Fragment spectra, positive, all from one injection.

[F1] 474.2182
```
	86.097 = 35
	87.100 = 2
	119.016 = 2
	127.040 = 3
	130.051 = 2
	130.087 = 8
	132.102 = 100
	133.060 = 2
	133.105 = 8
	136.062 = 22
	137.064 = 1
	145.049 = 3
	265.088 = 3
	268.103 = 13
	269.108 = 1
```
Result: Low-mass fragments fit 132.102 C6H14NO2+, 130.087 C6H12NO2+, 86.097 C5H12N+. Possible markers: 86.097 (leucine or isoleucine immonium). It comes off at 0.4 min.

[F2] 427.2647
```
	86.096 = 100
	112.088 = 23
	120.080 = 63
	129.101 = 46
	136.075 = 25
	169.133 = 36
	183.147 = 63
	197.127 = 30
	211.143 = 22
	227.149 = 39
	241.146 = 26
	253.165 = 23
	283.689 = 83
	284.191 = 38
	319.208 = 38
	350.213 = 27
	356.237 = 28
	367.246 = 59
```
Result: Neutral losses: C2H4O2 to 367.246. Low-mass fragments fit 120.080 C8H10N+, 86.096 C5H12N+. Possible markers: 120.080 (phenylalanine immonium), 86.096 (leucine or isoleucine immonium). It comes off at 3.6 min.

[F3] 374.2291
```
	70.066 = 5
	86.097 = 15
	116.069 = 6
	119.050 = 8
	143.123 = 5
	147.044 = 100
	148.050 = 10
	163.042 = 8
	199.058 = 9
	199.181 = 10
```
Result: Tentative composition C22H32NO4+. It comes off at 1.3 min.
Annotated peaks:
  70.066: C4H8N+
  86.097: C5H12N+
  116.069: C5H10NO2+
  119.050: C8H7O+
  147.044: C9H7O2+

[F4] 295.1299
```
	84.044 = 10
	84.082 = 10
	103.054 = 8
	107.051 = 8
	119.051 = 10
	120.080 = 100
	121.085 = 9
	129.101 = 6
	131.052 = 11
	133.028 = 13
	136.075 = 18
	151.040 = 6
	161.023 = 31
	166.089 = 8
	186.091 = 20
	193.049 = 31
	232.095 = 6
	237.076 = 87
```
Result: [M+H]+ of C14H18N2O5; best candidate, uncertain: Glutamylphenylalanine, NC(CCC(=O)NC(Cc1ccccc1)C(=O)O)C(=O)O. Class: Carboxylic acids and derivatives. It comes off at 1.4 min.
Annotated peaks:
  84.044: C4H6NO+
  103.054: C8H7+
  120.080: C8H10N+
  129.101: C6H13N2O+
  133.028: C8H5O2+
  136.075: C8H10NO+
  161.023: C9H5O3+
  186.091: C12H12NO+
  193.049: C10H9O4+
  232.095: C13H14NO3+ (loss of CH5NO2)
  237.076: C12H13O5+ (loss of C2H6N2)
Structure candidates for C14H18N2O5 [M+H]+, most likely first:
  Glutamylphenylalanine, NC(CCC(=O)NC(Cc1ccccc1)C(=O)O)C(=O)O, p=69%
  not listed, p=31%

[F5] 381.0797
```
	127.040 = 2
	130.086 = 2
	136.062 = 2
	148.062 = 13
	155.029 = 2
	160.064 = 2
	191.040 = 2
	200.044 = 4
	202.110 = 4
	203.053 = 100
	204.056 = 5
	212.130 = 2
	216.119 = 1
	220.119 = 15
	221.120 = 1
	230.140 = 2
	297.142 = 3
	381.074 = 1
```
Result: Candidate ion formulas, none certain: C14H19N2NaO7P+ (87% of fragment height). It comes off at 0.4 min.

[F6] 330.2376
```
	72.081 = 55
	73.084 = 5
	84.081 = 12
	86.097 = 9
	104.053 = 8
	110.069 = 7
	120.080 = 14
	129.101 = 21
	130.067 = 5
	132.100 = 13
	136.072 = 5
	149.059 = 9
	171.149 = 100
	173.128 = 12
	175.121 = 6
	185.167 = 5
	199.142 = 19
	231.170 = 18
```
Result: C16H32N3O4+; most likely C16H31N3O4 as [M+H]+. No structure assigned. It comes off at 3.3 min.
Annotated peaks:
  72.081: C4H10N+
  84.081: C5H10N+
  120.080: C8H10N+
  129.101: C6H13N2O+
  132.100: C6H14NO2+
  149.059: C9H9O2+
  171.149: C9H19N2O+
  173.128: C8H17N2O2+
  175.121: C11H15N2+
  199.142: C10H19N2O2+
  231.170: C11H23N2O3+ (loss of C5H9NO)
Structure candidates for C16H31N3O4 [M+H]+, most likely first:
  Val-Val-Leu, CC(C)CC(NC(=O)C(NC(=O)C(N)C(C)C)C(C)C)C(=O)O, p=29%
  Val-Val-Ile, CCC(C)C(NC(=O)C(NC(=O)C(N)C(C)C)C(C)C)C(=O)O, p=18%
  not listed, p=53%

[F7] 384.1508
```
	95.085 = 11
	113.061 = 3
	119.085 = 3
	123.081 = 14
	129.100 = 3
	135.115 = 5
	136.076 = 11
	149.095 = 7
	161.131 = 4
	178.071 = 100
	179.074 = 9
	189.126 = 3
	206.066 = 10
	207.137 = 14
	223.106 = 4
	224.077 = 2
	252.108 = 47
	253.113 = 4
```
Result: Neutral losses: C5H8O4 to 252.108. Low-mass fragments fit 136.076 C8H10NO+, 123.081 C8H11O+, 95.085 C7H11+. Candidate ion formulas, none certain: C18H21F3N3O3+ (97% of fragment height). It comes off at 3.2 min.

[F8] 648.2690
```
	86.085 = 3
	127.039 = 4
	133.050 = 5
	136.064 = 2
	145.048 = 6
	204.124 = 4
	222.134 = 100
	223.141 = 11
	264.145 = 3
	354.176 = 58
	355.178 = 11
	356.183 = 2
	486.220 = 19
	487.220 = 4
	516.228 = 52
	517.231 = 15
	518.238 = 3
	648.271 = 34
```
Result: Neutral losses: C5H8O4 to 516.228, C6H10O5 to 486.220. It comes off at 3.1 min.

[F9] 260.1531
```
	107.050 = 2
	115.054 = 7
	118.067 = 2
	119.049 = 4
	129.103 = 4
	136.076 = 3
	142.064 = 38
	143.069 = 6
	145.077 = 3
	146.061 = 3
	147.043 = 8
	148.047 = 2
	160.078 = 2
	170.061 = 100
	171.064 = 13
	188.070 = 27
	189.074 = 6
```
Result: No confident match or formula. It comes off at 1.5 min.

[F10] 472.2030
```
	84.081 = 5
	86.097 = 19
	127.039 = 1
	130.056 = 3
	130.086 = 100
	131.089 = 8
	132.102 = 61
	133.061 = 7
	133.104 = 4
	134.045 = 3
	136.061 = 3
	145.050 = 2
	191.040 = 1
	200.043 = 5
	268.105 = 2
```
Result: Tentative composition C18H34NO13+. It comes off at 0.3 min.
Annotated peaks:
  84.081: C5H10N+
  86.097: C5H12N+
  130.086: C6H12NO2+
  132.102: C6H14NO2+

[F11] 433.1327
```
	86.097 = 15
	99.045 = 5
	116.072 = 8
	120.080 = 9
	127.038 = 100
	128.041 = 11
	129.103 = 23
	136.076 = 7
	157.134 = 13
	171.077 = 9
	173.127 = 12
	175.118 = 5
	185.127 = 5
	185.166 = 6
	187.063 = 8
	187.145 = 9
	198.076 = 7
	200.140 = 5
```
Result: Low-mass fragments fit 157.134 C8H17N2O+, 136.076 C8H10NO+, 129.103 C6H13N2O+, 120.080 C8H10N+, 86.097 C5H12N+. It comes off at 3.1 min.

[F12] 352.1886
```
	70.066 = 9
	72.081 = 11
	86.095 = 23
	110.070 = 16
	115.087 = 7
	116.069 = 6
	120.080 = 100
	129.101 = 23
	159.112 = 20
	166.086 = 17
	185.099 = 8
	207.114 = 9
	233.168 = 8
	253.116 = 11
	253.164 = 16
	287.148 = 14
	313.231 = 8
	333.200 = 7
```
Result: Low-mass fragments fit 120.080 C8H10N+, 116.069 C5H10NO2+, 115.087 C5H11N2O+, 86.095 C5H12N+, 72.081 C4H10N+, 70.066 C4H8N+. Possible markers: 120.080 (phenylalanine immonium), 86.095 (leucine or isoleucine immonium). It comes off at 3.3 min.

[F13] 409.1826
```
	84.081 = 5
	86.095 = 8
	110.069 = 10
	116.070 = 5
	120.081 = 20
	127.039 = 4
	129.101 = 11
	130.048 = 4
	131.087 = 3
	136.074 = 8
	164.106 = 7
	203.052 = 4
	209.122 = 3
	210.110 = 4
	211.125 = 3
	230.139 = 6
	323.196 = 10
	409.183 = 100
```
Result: Low-mass fragments fit 120.081 C8H10N+, 116.070 C5H10NO2+, 86.095 C5H12N+, 84.081 C5H10N+. Possible markers: 120.081 (phenylalanine immonium), 86.095 (leucine or isoleucine immonium), 84.081 (lysine or pipecolate immonium). It comes off at 3.2 min.

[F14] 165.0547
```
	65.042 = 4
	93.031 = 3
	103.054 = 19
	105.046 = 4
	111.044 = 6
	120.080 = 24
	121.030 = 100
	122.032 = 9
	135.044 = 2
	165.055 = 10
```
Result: Low-mass fragments fit 111.044 C6H7O2+, 103.054 C8H7+. It comes off at 0.6 min.

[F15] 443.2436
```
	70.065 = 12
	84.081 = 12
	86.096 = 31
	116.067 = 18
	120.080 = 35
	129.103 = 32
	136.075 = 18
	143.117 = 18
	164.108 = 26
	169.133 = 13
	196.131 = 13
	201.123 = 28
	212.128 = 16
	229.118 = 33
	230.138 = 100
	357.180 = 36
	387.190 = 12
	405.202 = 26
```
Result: Low-mass fragments fit 129.103 C6H13N2O+, 120.080 C8H10N+, 86.096 C5H12N+, 84.081 C5H10N+, 70.065 C4H8N+. Possible markers: 120.080 (phenylalanine immonium), 86.096 (leucine or isoleucine immonium). It comes off at 3.3 min.

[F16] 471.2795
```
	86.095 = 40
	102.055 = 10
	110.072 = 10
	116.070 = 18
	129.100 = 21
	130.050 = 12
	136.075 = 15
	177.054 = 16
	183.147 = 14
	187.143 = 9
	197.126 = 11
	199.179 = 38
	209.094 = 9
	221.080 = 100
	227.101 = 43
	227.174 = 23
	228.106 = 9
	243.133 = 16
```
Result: Low-mass fragments fit 116.070 C5H10NO2+, 102.055 C4H8NO2+, 86.095 C5H12N+. Possible markers: 86.095 (leucine or isoleucine immonium). It comes off at 3.3 min.

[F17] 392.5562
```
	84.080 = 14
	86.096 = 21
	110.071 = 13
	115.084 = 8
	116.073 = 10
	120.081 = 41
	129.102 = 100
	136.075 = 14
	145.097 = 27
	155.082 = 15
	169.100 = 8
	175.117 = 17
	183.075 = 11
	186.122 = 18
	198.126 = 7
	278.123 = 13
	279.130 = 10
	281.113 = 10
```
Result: Low-mass fragments fit 120.081 C8H10N+, 86.096 C5H12N+, 84.080 C5H10N+. Possible markers: 120.081 (phenylalanine immonium), 86.096 (leucine or isoleucine immonium). It comes off at 3.2 min.

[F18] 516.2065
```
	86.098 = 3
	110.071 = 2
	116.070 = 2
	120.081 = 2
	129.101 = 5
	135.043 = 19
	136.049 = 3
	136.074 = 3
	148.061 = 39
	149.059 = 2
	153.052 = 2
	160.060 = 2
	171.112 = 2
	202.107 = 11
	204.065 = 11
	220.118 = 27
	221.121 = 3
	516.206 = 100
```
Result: Low-mass fragments fit 120.081 C8H10N+, 116.070 C5H10NO2+. It comes off at 3.5 min.

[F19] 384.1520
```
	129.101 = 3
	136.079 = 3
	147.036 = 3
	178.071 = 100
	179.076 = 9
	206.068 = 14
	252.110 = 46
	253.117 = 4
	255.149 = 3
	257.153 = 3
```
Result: Neutral losses: C5H8O4 to 252.110. Candidate ion formulas, none certain: C18H21F3N3O3+ (100% of fragment height). It comes off at 2.3 min.

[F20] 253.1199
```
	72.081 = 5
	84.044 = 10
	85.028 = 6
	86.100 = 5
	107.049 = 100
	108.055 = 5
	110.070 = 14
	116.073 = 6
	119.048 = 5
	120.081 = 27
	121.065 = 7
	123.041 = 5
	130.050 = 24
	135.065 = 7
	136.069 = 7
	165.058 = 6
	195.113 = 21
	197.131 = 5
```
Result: Low-mass fragments fit 130.050 C5H8NO3+, 121.065 C8H9O+, 120.081 C8H10N+, 107.049 C7H7O+, 85.028 C4H5O2+, 84.044 C4H6NO+. Possible markers: 120.081 (phenylalanine immonium). It comes off at 0.5 min.

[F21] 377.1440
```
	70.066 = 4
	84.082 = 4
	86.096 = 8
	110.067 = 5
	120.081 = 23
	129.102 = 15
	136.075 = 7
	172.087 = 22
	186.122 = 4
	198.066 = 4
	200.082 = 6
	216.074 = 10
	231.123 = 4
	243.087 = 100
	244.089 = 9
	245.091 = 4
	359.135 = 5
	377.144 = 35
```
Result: [M+H]+ of C17H20N4O6; best candidate, uncertain: Riboflavin, Cc1cc2nc3c(=O)[nH]c(=O)nc-3n(CC(O)C(O)C(O)CO)c2cc1C. Class: Pteridines and derivatives. It comes off at 3.3 min.
Annotated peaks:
  70.066: C4H8N+
  86.096: C5H12N+
  120.081: C8H10N+
  129.102: C6H13N2O+
  136.075: C8H10NO+
  172.087: C10H10N3+
  198.066: C11H8N3O+
  216.074: C11H10N3O2+
  359.135: C17H19N4O5+ (loss of H2O)
  377.144: C17H21N4O6+ precursor
Structure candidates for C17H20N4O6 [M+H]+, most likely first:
  Riboflavin, Cc1cc2nc3c(=O)[nH]c(=O)nc-3n(CC(O)C(O)C(O)CO)c2cc1C, p=59%
  Cc1cc2nc3[nH]c(=O)n(CC(O)C(O)C(O)CO)c(=O)c3nc2cc1C, p=9%
  Cc1cc2nc(-c3nnco3)c(=O)n(CC(O)C(O)C(O)CO)c2cc1C, p=8%
  Cc1cccc2c1nc1c(=O)n(C)c(=O)nc-1n2CC(O)C(O)C(O)CO, p=6%
  not listed, p=18%

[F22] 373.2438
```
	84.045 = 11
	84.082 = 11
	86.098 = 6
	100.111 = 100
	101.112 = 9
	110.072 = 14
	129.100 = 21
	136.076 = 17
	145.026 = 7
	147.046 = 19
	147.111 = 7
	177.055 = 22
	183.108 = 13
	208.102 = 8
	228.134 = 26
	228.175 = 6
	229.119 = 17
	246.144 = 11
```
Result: Low-mass fragments fit 147.111 C6H15N2O2+, 136.076 C8H10NO+, 100.111 C6H14N+, 84.082 C5H10N+, 84.045 C4H6NO+. Possible markers: 136.076 (tyrosine immonium). It comes off at 3.0 min.

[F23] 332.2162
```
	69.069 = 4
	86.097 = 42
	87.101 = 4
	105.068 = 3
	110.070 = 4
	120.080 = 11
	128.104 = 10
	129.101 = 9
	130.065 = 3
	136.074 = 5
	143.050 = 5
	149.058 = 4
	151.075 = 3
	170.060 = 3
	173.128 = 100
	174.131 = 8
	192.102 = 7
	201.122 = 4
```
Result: Tentatively Ser-Ile-Leu, CCC(C)C(NC(=O)C(N)CO)C(=O)NC(CC(C)C)C(=O)O or a related isomer (C15H29N3O5, [M+H]+). Class: Carboxylic acids and derivatives. It comes off at 3.4 min.
Annotated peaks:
  86.097: C5H12N+
  120.080: C8H10N+
  129.101: C6H13N2O+
  136.074: C8H10NO+
  149.058: C9H9O2+
  173.128: C8H17N2O2+
Structure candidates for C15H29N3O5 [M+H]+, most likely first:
  Ser-Ile-Ile, CCC(C)C(NC(=O)C(NC(=O)C(N)CO)C(C)CC)C(=O)O, p=16%
  Ser-Ile-Leu, CCC(C)C(NC(=O)C(N)CO)C(=O)NC(CC(C)C)C(=O)O, p=10%
  Ser-Leu-Leu, CC(C)CC(NC(=O)C(CC(C)C)NC(=O)C(N)CO)C(=O)O, p=4%
  Ser-Leu-Ile, CCC(C)C(NC(=O)C(CC(C)C)NC(=O)C(N)CO)C(=O)O, p=4%
  not listed, p=66%

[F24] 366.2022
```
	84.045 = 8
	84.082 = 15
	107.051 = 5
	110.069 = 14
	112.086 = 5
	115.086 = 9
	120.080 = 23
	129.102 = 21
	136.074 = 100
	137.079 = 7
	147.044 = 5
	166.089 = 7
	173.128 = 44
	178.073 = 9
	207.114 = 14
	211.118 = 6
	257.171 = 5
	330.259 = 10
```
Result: C18H28N3O5+; most likely C18H27N3O5 as [M+H]+. No structure assigned. It comes off at 3.2 min.
Annotated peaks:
  84.045: C4H6NO+
  84.082: C5H10N+
  112.086: C5H10N3+
  115.086: C5H11N2O+
  120.080: C8H10N+
  129.102: C6H13N2O+
  136.074: C8H10NO+
  147.044: C9H7O2+
  173.128: C8H17N2O2+
Structure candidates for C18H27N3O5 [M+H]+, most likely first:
  Ala-Tyr-Leu, CC(C)CC(NC(=O)C(Cc1ccc(O)cc1)NC(=O)C(C)N)C(=O)O, p=5%
  Ala-Tyr-Ile, CCC(C)C(NC(=O)C(Cc1ccc(O)cc1)NC(=O)C(C)N)C(=O)O, p=4%
  Tyr-Ala-Leu, CC(C)CC(NC(=O)C(C)NC(=O)C(N)Cc1ccc(O)cc1)C(=O)O, p=4%
  not listed, p=87%

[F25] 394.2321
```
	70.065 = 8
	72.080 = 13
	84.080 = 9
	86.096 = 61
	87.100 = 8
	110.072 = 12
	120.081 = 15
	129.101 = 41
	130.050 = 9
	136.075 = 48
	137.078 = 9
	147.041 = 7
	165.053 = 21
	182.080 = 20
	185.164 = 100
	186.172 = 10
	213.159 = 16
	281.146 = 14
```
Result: C20H32N3O5+; most likely C20H31N3O5 as [M+H]+. No structure assigned. It comes off at 3.3 min.
Annotated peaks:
  70.065: C4H8N+
  72.080: C4H10N+
  84.080: C5H10N+
  86.096: C5H12N+
  110.072: C5H8N3+
  120.081: C8H10N+
  129.101: C6H13N2O+
  130.050: C5H8NO3+
  136.075: C8H10NO+
  165.053: C9H9O3+
  182.080: C9H12NO3+
  185.164: C10H21N2O+
  213.159: C11H21N2O2+
  281.146: C14H21N2O4+
Structure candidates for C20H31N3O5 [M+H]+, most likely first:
  Ile-Val-Tyr, CCC(C)C(N)C(=O)NC(C(=O)NC(Cc1ccc(O)cc1)C(=O)O)C(C)C, p=6%
  Val-Ile-Tyr, CCC(C)C(NC(=O)C(N)C(C)C)C(=O)NC(Cc1ccc(O)cc1)C(=O)O, p=5%
  not listed, p=89%

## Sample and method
Source given for the study: food fermentation metagenome
Instrument: maXis
Study design: Untargeted LC-MS/MS metabolomics of a plate of fermented food samples (pickles, yogurt, tempeh, miso, bread, chocolate, salami and others) from the Global FoodOmics project. Samples are ethanol extracts with no designed treatment comparison; foods differ by type.
Preparation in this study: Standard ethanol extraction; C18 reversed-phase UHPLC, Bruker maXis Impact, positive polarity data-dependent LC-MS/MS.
This injection: extract: ethanol; method: maXis Impact, C18 RP-UHPLC, positive mode LC-MS/MS; dose: 10 uL injection
Project: GFOP - Food - Plate4 fermented
